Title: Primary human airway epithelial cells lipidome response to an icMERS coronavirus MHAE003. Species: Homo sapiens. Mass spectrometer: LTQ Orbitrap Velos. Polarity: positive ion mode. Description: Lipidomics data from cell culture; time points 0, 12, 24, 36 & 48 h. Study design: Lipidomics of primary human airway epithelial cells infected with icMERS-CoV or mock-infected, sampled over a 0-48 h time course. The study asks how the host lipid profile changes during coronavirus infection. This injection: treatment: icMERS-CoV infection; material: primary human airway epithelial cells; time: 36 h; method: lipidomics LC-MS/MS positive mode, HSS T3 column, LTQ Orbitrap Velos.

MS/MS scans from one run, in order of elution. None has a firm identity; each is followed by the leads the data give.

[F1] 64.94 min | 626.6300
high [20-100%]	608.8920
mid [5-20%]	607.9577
Likely inorganic or metal-containing ion.

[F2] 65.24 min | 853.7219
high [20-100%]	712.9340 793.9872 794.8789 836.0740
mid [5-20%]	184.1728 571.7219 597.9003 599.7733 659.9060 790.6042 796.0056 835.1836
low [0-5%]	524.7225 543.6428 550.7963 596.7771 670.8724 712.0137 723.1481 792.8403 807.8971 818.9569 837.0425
Best ion formula, uncertain: C50H97N2O8+. This ion alone may not settle the call. Some main peaks are unassigned, so the spectrum may be mixed.

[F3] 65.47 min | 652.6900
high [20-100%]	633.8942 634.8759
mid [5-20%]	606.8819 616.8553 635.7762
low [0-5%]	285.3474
Likely inorganic or metal-containing ion.
